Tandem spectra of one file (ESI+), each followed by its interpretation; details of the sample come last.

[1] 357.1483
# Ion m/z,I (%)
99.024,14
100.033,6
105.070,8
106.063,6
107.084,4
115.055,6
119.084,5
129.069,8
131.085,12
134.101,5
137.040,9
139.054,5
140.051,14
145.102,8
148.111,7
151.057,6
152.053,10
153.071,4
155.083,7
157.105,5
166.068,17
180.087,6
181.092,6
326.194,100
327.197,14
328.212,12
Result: Small ions: 145.102 C11H13+, 131.085 C10H11+, 115.055 C9H7+, 105.070 C8H9+. Retention 4.8 min.

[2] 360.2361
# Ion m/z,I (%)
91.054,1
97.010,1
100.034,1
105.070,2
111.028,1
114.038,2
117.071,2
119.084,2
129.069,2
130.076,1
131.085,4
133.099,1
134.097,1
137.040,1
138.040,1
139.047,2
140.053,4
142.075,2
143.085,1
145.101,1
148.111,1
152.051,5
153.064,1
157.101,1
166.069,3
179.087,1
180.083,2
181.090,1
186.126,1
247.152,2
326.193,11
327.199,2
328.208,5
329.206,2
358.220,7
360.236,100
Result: Tentatively Curacin D, C=CCC(CCC=CC=CCCC=CC1CSC(C2CC2C)=N1)OC or a related isomer (C22H33NOS, [M+H]+). Retention 4.8 min.
Assigned peaks: 360.236 C22H34NOS+ (precursor); 328.208 C21H30NS+ loss of CH4O; 326.193 C21H28NS+ loss of CH6O; 247.152 C16H23S+; 186.126 C13H16N+; 181.090 C13H11N+•; 180.083 C10H14NS+; 166.069 C9H12NS+; 157.101 C12H13+; 148.111 C10H14N+; 145.101 C11H13+; 143.085 C11H11+; 140.053 C7H10NS+; 134.097 C9H12N+; 131.085 C10H11+; 114.038 C5H8NS+; 105.070 C8H9+; 97.010 C5H5S+; 91.054 C7H7+
Structure candidates for C22H33NOS [M+H]+, most likely first: Curacin D, C=CCC(CCC=CC=CCCC=CC1CSC(C2CC2C)=N1)OC 0.37; C=CCC(O)CCC(C)=CC=CCCC=CC1CSC(C2CC2C)=N1 0.09; C=CCC(CCC(C)=CC=CCCC=CC1CSC(C2CC2)=N1)OC 0.09; not listed 0.45

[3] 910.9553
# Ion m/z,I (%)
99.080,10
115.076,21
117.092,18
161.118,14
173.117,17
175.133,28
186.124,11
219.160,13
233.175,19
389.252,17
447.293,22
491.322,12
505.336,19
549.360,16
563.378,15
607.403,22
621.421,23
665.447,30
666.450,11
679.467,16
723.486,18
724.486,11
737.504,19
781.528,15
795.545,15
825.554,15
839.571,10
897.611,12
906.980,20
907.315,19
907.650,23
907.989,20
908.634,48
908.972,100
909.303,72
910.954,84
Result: Small ions: 117.092 C6H13O2+, 115.076 C6H11O2+. Retention 10.0 min.

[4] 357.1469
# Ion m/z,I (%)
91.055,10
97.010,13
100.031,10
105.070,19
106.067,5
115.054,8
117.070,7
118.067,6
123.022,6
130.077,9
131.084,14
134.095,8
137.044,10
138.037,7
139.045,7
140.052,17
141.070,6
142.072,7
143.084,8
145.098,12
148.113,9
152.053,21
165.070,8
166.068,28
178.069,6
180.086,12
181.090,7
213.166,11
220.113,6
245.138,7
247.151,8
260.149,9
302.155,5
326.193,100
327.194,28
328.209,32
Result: Small ions: 148.113 C10H14N+, 141.070 C11H9+, 117.070 C9H9+, 115.054 C9H7+, 105.070 C8H9+, 91.055 C7H7+. Retention 4.8 min.

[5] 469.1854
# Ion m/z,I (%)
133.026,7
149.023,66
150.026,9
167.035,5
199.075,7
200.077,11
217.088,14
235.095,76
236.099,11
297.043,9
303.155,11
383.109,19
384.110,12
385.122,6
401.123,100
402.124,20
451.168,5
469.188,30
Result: Ion formula probably C26H29O8+. Another ion of the same compound would help confirm this. Retention 6.5 min.
Assigned peaks: 469.188 C26H29O8+ (precursor); 401.123 C21H21O8+ loss of C5H8; 235.095 C13H15O4+; 199.075 C13H11O2+; 167.035 C8H7O4+; 149.023 C8H5O3+

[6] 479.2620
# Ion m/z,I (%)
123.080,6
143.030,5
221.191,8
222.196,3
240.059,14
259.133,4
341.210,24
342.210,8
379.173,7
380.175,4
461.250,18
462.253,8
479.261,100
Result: Likely formula C24H40O8 ([M+Na]+, ion C24H40NaO8+). Retention 6.6 min.
Assigned peaks: 479.261 C24H40NaO8+ (precursor); 461.250 C24H38NaO7+ loss of H2O; 379.173 C18H28NaO7+; 259.133 C16H19O3+; 221.191 C15H25O+; 143.030 C4H8NaO4+; 123.080 C8H11O+

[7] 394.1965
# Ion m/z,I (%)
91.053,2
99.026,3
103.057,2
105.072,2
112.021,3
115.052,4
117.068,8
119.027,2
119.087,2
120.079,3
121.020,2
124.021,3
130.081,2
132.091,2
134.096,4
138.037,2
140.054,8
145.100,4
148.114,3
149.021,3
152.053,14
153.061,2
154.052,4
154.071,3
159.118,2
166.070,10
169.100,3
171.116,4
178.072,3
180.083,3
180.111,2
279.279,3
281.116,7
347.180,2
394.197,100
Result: Small ions: 169.100 C13H13+, 134.096 C9H12N+. Retention 5.4 min.

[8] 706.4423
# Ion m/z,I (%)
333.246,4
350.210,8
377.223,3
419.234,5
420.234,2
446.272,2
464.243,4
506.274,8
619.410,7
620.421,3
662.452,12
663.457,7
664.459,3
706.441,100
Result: Losses from the precursor: CO2 to 662.452. Ranked ion formulas (unconfirmed): C37H66NNaO8P+ (score 0.57, explains 85%). Top candidate: [M+Na]+ of C37H66NO8P. Under C37H66NNaO8P+: peaks explained: 662.452 C36H66NNaO6P+, 464.243 C21H39NO8P+. Retention 4.4 min.

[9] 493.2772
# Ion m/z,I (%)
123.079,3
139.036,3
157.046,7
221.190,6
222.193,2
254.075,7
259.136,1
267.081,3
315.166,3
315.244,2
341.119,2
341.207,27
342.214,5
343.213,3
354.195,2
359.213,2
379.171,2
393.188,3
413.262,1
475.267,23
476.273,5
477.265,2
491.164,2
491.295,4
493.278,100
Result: Likely formula C25H42O8 ([M+Na]+, ion C25H42NaO8+). Retention 6.9 min.
Assigned peaks: 493.278 C25H42NaO8+ (precursor); 475.267 C25H40NaO7+ loss of H2O; 393.188 C19H30NaO7+; 379.171 C18H28NaO7+; 342.214 C20H31NaO3+•; 341.207 C20H30NaO3+; 341.119 C14H22NaO8+; 221.190 C15H25O+; 157.046 C5H10NaO4+; 139.036 C5H8NaO3+; 123.079 C6H12NaO+
Structure candidates for C25H42O8 [M+Na]+, most likely first: CCCCCC(O)C=CC1C(=O)CC(O)C1CCCCCCC(=O)OC(CO)COC(C)=O 0.16; CCCCCC(O)C=CC1C(=O)CC(O)C1CCCCCCC(=O)OCC(CO)OC(C)=O 0.13; CCCCCC(O)C=CC1C(=O)CC(O)C1CCCCCCC(=O)OCC(O)COC(C)=O 0.10; not listed 0.61

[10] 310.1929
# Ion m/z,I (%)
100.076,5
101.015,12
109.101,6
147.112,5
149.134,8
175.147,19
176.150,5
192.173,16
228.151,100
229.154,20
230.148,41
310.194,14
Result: Small ions: 109.101 C8H13+, 100.076 C5H10NO+. Retention 6.3 min.

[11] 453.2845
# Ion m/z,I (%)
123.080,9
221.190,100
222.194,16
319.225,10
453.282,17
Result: Ion formula probably C25H41O7+. Retention 6.9 min.
Assigned peaks: 453.282 C25H41O7+ (precursor); 319.225 C20H31O3+; 221.190 C15H25O+; 123.080 C8H11O+

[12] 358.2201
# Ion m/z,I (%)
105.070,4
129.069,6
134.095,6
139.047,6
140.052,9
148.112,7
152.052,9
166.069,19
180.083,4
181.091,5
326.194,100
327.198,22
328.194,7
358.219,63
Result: Losses from the precursor: CH4O to 326.194. Small ions: 148.112 C10H14N+. Ranked ion formulas (unconfirmed): C22H32NOS+ (score 0.35, explains 69%). Retention 4.6 min.

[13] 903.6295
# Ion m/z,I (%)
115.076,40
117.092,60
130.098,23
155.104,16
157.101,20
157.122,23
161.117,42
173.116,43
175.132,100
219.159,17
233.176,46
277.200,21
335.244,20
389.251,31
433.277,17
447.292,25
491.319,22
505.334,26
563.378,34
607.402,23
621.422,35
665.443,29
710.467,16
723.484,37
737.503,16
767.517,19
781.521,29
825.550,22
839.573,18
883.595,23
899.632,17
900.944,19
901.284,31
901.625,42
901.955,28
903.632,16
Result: Small ions: 157.101 C12H13+, 117.092 C6H13O2+, 115.076 C6H11O2+. Retention 9.8 min.

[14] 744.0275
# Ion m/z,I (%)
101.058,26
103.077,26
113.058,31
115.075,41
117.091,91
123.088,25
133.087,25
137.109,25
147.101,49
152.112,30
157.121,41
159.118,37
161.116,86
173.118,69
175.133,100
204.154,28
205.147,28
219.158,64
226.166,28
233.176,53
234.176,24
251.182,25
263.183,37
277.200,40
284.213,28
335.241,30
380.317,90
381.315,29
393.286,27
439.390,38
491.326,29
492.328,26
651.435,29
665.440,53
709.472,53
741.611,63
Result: Small ions: 133.087 C6H13O3+. Retention 8.7 min.

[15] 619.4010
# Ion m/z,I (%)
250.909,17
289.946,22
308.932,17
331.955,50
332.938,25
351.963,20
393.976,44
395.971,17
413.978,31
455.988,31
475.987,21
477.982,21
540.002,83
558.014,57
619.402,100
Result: Ion formula probably C39H55O6+. The call may need more than this one scan. Some main peaks are unassigned, so the spectrum may be mixed. Retention 6.0 min.

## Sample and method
Organism: Cyanobacteria
Instrument: maXis
Project: Cyanobacteria Plate 32 33 34
Keywords: cyanobacterial extracts
MassIVE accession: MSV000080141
